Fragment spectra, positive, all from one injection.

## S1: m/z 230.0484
{"peakList": [[58.996, 144, "C2H3S+"], [70.066, 55, "C4H8N+"], [86.061, 48, "C4H8NO+"], [98.061, 95, "C5H8NO+"], [100.022, 47, "C4H6NS+"], [115.022, 52, "C5H7OS+"], [126.055, 122, "C6H8NO2+"], [138.055, 61, "C7H8NO2+ (C2H4O2S lost)"], [182.082, 56, "C9H12NO3+ (OS lost)"], [184.043, 533, "C8H10NO2S+ (CH2O2 lost)"], [184.097, 45], [194.081, 112], [212.091, 116], [230.048, 999, "C9H12NO4S+ precursor"]]}
Assignment: Ion formula probably C9H12NO4S+. Retention 382 s.

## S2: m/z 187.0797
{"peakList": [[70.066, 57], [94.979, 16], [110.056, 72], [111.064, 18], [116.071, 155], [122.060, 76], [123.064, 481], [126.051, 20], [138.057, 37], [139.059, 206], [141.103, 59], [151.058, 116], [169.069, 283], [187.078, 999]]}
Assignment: Ion formula probably C8H12NO4+. What was isolated is the M+1 isotope of that ion. Retention 448 s.

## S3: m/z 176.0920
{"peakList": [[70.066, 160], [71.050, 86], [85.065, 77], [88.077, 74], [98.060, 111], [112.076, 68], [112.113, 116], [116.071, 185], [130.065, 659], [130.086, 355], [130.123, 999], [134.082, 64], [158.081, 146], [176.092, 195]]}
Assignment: C7H14NO4+; most likely C7H13NO4 as [M+H]+. No structure assigned. Retention 389 s.

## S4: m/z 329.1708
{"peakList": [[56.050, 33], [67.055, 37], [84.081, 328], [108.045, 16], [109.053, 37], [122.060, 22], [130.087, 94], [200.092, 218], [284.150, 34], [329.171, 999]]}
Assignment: Tentative formulas, best first: C15H25N2O6+ (score 0.89, explains 80%). If right, neutral C15H24N2O6, [M+H]+. Assuming C15H25N2O6+: peaks explained: 284.150 C14H22NO5+, 200.092 C9H14NO4+, 130.087 C6H12NO2+, 122.060 C7H8NO+, 108.045 C6H6NO+, 84.081 C5H10N+, 67.055 C5H7+, 56.050 C3H6N+. Mass differences fit CH3NO to 284.150. Retention 782 s.

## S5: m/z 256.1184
{"peakList": [[67.055, 31, "C5H7+"], [83.061, 40], [85.065, 53, "C5H9O+"], [97.029, 73, "C5H5O2+"], [97.076, 29], [108.045, 177, "C6H6NO+"], [112.051, 40], [114.055, 99, "C5H8NO2+"], [126.055, 115, "C6H8NO2+"], [127.050, 27], [147.065, 27, "C6H11O4+"], [155.082, 261], [210.112, 29], [256.118, 999, "C12H18NO5+ precursor"]]}
Assignment: Ion formula probably C12H18NO5+. This spectrum alone may not be enough to confirm it. Retention 515 s.

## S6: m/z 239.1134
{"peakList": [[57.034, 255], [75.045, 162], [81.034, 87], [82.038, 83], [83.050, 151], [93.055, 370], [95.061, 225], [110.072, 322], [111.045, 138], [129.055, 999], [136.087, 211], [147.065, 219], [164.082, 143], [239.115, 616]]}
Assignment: Tentative formulas, best first: C10H15N4O3+ (score 0.09, explains 62%). Mass differences fit C2H5NO2 to 164.082, C5H7NO3 to 110.072, C6H10O4 to 93.055. By mass alone: 164.082 C8H10N3O+, 147.065 C6H11O4+, 136.087 C7H10N3+, 110.072 C5H8N3+, 95.061 C5H7N2+, 93.055 C3H9O3+. Retention 461 s.

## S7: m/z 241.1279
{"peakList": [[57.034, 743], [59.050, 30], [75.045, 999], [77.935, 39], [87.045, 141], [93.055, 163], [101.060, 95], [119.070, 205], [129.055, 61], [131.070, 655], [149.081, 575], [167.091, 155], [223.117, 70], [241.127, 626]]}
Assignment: By mass alone: 149.081 C6H13O4+, 119.070 C5H11O3+, 101.060 C5H9O2+, 87.045 C4H7O2+. Retention 422 s.

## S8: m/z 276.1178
{"peakList": [[70.066, 8, "C4H8N+"], [84.045, 15, "C4H6NO+"], [84.081, 5, "C5H10N+"], [85.958, 6], [87.056, 13, "C3H7N2O+"], [90.055, 39, "C3H8NO2+"], [90.062, 7], [97.029, 21, "C5H5O2+"], [114.067, 6, "C4H8N3O+"], [131.825, 6], [132.077, 38, "C4H10N3O2+"], [258.108, 91, "C10H16N3O5+ (H2O lost)"], [258.136, 6], [276.119, 999, "C10H18N3O6+ precursor"]]}
Assignment: Ion formula probably C10H18N3O6+. Retention 698 s.

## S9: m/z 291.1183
{"peakList": [[83.061, 257, "C4H7N2+"], [84.082, 57, "C5H10N+"], [95.061, 27], [129.066, 141, "C5H9N2O2+"], [130.087, 35, "C6H12NO2+"], [149.071, 16], [153.067, 34, "C7H9N2O2+"], [195.076, 60], [237.087, 49, "C11H13N2O4+ (3 H2O lost)"], [255.098, 42, "C11H15N2O5+ (2 H2O lost)"], [273.108, 780, "C11H17N2O6+ (H2O lost)"], [291.119, 999, "C11H19N2O7+ precursor"]]}
Assignment: C11H19N2O7+; most likely C11H18N2O7 as [M+H]+. No structure assigned. Retention 729 s.

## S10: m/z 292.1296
{"peakList": [[83.061, 54, "C4H7N2+"], [93.045, 32], [94.042, 104, "C6H6O+•"], [95.061, 23], [110.072, 257, "C5H8N3+"], [122.036, 160, "C7H6O2+•"], [137.060, 852, "C8H9O2+"], [156.077, 999, "C6H10N3O2+"], [274.128, 193], [292.133, 483, "C14H18N3O4+ precursor"]]}
Assignment: Likely COc1cc(CNC(Cc2cnc[nH]2)C(=O)O)ccc1O or a close isomer (C14H17N3O4, [M+H]+). Likely class: Carboxylic acids and derivatives. Retention 430 s.
Candidates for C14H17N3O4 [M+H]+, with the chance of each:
- COc1cc(CNC(Cc2cnc[nH]2)C(=O)O)ccc1O, p=0.11
- none of these, p=0.89

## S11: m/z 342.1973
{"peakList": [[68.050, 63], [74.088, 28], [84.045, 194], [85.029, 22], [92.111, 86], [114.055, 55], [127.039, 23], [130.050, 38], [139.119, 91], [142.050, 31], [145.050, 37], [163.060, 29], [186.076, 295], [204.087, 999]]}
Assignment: By mass alone: 114.055 C5H8NO2+, 84.045 C4H6NO+. Retention 480 s.

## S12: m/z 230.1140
{"peakList": [[68.050, 15, "C4H6N+"], [70.066, 175, "C4H8N+"], [71.050, 26, "C4H7O+"], [94.066, 15, "C6H8N+"], [102.055, 19, "C4H8NO2+"], [110.060, 20, "C6H8NO+"], [115.087, 19, "C5H11N2O+"], [124.040, 23, "C6H6NO2+"], [138.055, 19, "C7H8NO2+ (C2H8N2O2 lost)"], [159.077, 26, "C6H11N2O3+ (C3H5NO lost)"], [184.109, 30, "C8H14N3O2+ (CH2O2 lost)"], [212.091, 67], [213.087, 26, "C9H13N2O4+ (NH3 lost)"], [230.115, 999, "C9H16N3O4+ precursor"]]}
Assignment: Ion formula probably C9H16N3O4+. Retention 492 s.
Candidates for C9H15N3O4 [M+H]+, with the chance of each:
- CC(NC(=O)C1C(O)CC(=N)N1C)C(=O)O (in silico), p=0.08
- prolylasparagine, NC(=O)CC(NC(=O)C1CCCN1)C(=O)O, p=0.03
- none of these, p=0.89

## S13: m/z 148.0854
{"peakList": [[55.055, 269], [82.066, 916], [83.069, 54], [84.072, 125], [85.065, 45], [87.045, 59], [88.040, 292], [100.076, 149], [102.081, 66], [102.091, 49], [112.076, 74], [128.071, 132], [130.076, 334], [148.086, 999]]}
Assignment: Mass differences fit H2O to 130.076. By mass alone: 102.091 C5H12NO+, 100.076 C5H10NO+, 88.040 C3H6NO2+, 82.066 C5H8N+. Retention 650 s.

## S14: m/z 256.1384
{"peakList": [[81.034, 121, "C5H5O+"], [85.029, 323, "C4H5O2+"], [93.055, 165, "C3H9O3+"], [97.029, 685, "C5H5O2+"], [129.055, 270, "C6H9O3+"], [143.070, 999, "C7H11O3+"], [147.065, 475, "C6H11O4+"], [149.116, 160], [176.126, 319], [185.081, 140, "C9H13O4+ (H9NO3 lost)"], [192.066, 256], [203.091, 280, "C9H15O5+ (2 H2O + NH3 lost)"], [221.102, 142, "C9H17O6+ (H2O + NH3 lost)"], [238.071, 516]]}
Assignment: C9H22NO7+; most likely C9H18O7 as [M+NH4]+. No structure assigned. A better scan would help confirm this. Retention 430 s.
Candidates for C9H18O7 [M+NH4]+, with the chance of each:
- 3,4,5,6-tetrahydroxy-2-(2-hydroxypropoxy)hexanal, CC(O)COC(C=O)C(O)C(O)C(O)CO, p=0.17
- 2,4,5,6-tetrahydroxy-3-(3-hydroxypropoxy)hexanal, O=CC(O)C(OCCCO)C(O)C(O)CO, p=0.06
- none of these, p=0.77

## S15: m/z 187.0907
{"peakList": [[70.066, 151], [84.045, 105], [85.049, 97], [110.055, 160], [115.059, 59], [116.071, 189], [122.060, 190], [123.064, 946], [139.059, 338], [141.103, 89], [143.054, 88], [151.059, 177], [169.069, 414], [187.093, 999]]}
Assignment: By mass alone: 141.103 C7H13N2O+. The spectrum may be mixed. Retention 462 s.

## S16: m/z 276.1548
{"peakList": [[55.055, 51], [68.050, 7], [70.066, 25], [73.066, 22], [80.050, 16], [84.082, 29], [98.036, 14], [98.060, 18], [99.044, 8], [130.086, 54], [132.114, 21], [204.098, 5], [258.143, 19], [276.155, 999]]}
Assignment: By mass alone: 132.114 C5H14N3O+, 130.086 C6H12NO2+, 99.044 C5H7O2+, 98.060 C5H8NO+, 98.036 C3H4N3O+, 80.050 C5H6N+. Retention 543 s.

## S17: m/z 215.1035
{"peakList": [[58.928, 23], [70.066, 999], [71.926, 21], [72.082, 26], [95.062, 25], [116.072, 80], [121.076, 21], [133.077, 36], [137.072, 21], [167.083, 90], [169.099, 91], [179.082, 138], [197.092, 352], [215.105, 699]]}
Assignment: Mass differences fit H2O to 197.092, 2 H2O to 179.082. Retention 389 s.

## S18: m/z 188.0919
{"peakList": [[55.055, 83, "C4H7+"], [68.050, 64, "C4H6N+"], [70.066, 131, "C4H8N+"], [82.066, 229, "C5H8N+"], [84.045, 87, "C4H6NO+"], [96.082, 68, "C6H10N+ (C2H4O4 lost)"], [114.092, 85, "C6H12NO+ (C2H2O3 lost)"], [128.071, 137, "C6H10NO2+ (C2H4O2 lost)"], [142.087, 999, "C7H12NO2+ (CH2O2 lost)"], [142.123, 69], [146.081, 271, "C6H12NO3+ (C2H2O lost)"], [170.081, 333, "C8H12NO3+ (H2O lost)"], [170.118, 76], [188.092, 572, "C8H14NO4+ precursor"]]}
Assignment: C8H14NO4+; most likely C8H13NO4 as [M+H]+. No structure assigned. Likely class: Carboxylic acids and derivatives. Retention 472 s.

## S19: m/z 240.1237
{"peakList": [[57.071, 14, "C4H9+"], [65.039, 38, "C5H5+"], [67.055, 68, "C5H7+"], [77.940, 11], [77.974, 12], [78.036, 11], [78.051, 10], [85.065, 61, "C5H9O+"], [92.050, 37, "C6H6N+"], [107.877, 11], [110.060, 327, "C6H8NO+"], [159.065, 10], [194.118, 42, "C11H16NO2+ (CH2O2 lost)"], [240.123, 999, "C12H18NO4+ precursor"]]}
Assignment: Ion formula probably C12H18NO4+. Retention 576 s.

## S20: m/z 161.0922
{"peakList": [[72.045, 176, "C3H6NO+ (C3H7NO2 lost)"], [73.029, 66, "C3H5O2+ (C3H8N2O lost)"], [84.045, 76, "C4H6NO+ (C2H7NO2 lost)"], [90.056, 999, "C3H8NO2+ (C3H5NO lost)"], [98.060, 30], [114.055, 648, "C5H8NO2+ (CH5NO lost)"], [132.065, 153, "C5H10NO3+ (CH3N lost)"], [143.081, 325, "C6H11N2O2+ (H2O lost)"], [144.066, 340, "C6H10NO3+ (NH3 lost)"], [161.092, 902, "C6H13N2O3+ precursor"]]}
Assignment: [M+H]+ of C6H12N2O3; best candidate, uncertain: NCCC(=O)NCCC(=O)O. Retention 698 s.
Candidates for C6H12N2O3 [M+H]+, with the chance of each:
- NCCC(=O)NCCC(=O)O, p=0.52
- beta-Ala-Ala, CC(NC(=O)CCN)C(=O)O, p=0.07
- none of these, p=0.41

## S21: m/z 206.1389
{"peakList": [[57.071, 24, "C4H9+"], [58.066, 63, "C3H8N+"], [67.055, 82, "C5H7+"], [76.076, 12, "C3H10NO+"], [85.065, 75, "C5H9O+"], [87.045, 23, "C4H7O2+"], [142.086, 14, "C7H12NO2+ (C2H8O2 lost)"], [142.123, 102, "C8H16NO+ (CH2O2 + H2O lost)"], [160.097, 24, "C7H14NO3+ (C2H6O lost)"], [160.133, 59, "C8H18NO2+ (CH2O2 lost)"], [170.081, 11], [188.092, 26], [188.128, 172, "C9H18NO3+ (H2O lost)"], [206.139, 999, "C9H20NO4+ precursor"]]}
Assignment: C9H20NO4+; most likely C9H19NO4 as [M+H]+. No structure assigned. Retention 607 s.

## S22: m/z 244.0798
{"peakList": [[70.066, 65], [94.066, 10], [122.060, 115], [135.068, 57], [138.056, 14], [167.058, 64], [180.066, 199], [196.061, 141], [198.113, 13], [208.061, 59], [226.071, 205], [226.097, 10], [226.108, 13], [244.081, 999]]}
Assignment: Composition C8H15NNaO6+; not identified further. A better scan would help confirm this. Retention 592 s.

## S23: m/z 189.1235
{"peakList": [[70.066, 494, "C4H8N+"], [84.082, 69, "C5H10N+"], [144.102, 370, "C7H14NO2+ (CH3NO lost)"], [159.085, 45], [171.086, 30], [171.113, 862, "C8H15N2O2+ (H2O lost)"], [189.123, 999, "C8H17N2O3+ precursor"]]}
Assignment: C8H17N2O3+; most likely C8H16N2O3 as [M+H]+. No structure assigned. Likely class: Carboxylic acids and derivatives. Retention 461 s.

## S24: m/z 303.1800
{"peakList": [[69.071, 82, "C5H9+"], [73.066, 104, "C4H9O+"], [93.071, 41, "C7H9+"], [105.070, 64, "C8H9+"], [115.076, 552, "C6H11O2+"], [119.086, 295, "C9H11+"], [144.094, 50], [159.117, 299, "C12H15+"], [163.112, 48, "C11H15O+"], [203.143, 999, "C14H19O+"], [221.154, 305, "C14H21O2+ (CH6O4 lost)"], [231.139, 80, "C15H19O2+ (H8O4 lost)"], [249.150, 93, "C15H21O3+ (3 H2O lost)"], [267.160, 85, "C15H23O4+ (2 H2O lost)"]]}
Assignment: C15H27O6+; most likely C15H26O6 as [M+H]+. No structure assigned. Retention 494 s.

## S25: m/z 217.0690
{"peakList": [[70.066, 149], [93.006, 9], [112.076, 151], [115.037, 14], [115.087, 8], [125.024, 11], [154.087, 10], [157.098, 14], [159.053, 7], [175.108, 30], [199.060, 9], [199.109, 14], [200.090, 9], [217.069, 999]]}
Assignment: By mass alone: 125.024 C6H5O3+, 112.076 C6H10NO+. Retention 373 s.

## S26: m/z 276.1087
{"peakList": [[69.034, 52, "C4H5O+"], [70.066, 38], [81.034, 52, "C5H5O+"], [84.045, 135, "C4H6NO+"], [96.045, 210, "C5H6NO+"], [97.029, 39], [98.061, 66, "C5H8NO+"], [109.029, 33], [126.055, 328, "C6H8NO2+"], [138.055, 999, "C7H8NO2+"], [144.066, 201, "C6H10NO3+"], [168.066, 347, "C8H10NO3+"], [186.076, 345, "C8H12NO4+ (C3H6O3 lost)"], [276.109, 213, "C11H18NO7+ precursor"]]}
Assignment: Likely N-Acetylmuramic Acid, CC(=O)NC1C(O)OC(CO)C(O)C1OC(C)C(=O)O or a close isomer (C11H19NO8, [M+H-H2O]+). Likely class: Organooxygen compounds. Retention 461 s.
Candidates, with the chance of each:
- N-Acetylmuramic Acid, CC(=O)NC1C(O)OC(CO)C(O)C1OC(C)C(=O)O as [M+H-H2O]+, p=0.41
- CC(O)=NC1C2OCC(O2)C(O)C1OC(C)C(=O)O as [M+H]+, p=0.13
- none of these, p=0.46

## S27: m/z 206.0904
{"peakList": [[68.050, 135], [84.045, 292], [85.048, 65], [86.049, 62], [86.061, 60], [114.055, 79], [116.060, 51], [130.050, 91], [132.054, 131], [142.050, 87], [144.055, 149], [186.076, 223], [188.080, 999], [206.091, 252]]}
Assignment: Tentative formulas, best first: C8H13N3NaO2+ (score 0.15, explains 70%). Mass differences fit H2O to 188.080. By mass alone: 130.050 C5H8NO3+, 114.055 C5H8NO2+, 86.061 C4H8NO+, 84.045 C4H6NO+. Retention 471 s.

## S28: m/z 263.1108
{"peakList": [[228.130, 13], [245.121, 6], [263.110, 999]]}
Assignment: Composition C9H20NaO7+; not identified further. Another ion of the same compound would help confirm this. Retention 421 s.

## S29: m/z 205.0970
{"peakList": [[68.050, 73, "C4H6N+"], [69.054, 60], [84.045, 169, "C4H6NO+"], [85.048, 166], [115.060, 68], [118.065, 229, "C8H8N+ (C3H5NO2 lost)"], [130.050, 68], [131.054, 111], [142.051, 48], [143.054, 152], [143.073, 61], [146.060, 228, "C9H8NO+ (C2H5NO lost)"], [187.080, 999], [188.071, 973, "C11H10NO2+ (NH3 lost)"]]}
Assignment: Composition C11H13N2O2+; not identified further. The spectrum may be mixed. Retention 492 s.

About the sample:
Organism: Homo sapiens
Mass spectrometer: Thermo Q Exactive HF hybrid Orbitrap
Study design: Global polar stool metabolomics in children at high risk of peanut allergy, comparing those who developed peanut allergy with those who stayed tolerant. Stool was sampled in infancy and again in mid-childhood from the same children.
This injection: clinical group: peanut allergic; material: feces; allergic infant: Allergic 8 yrs; chromatography: HILIC; SeQuant ZIC-pHILIC (150 x 2.1 mm,5um)
Data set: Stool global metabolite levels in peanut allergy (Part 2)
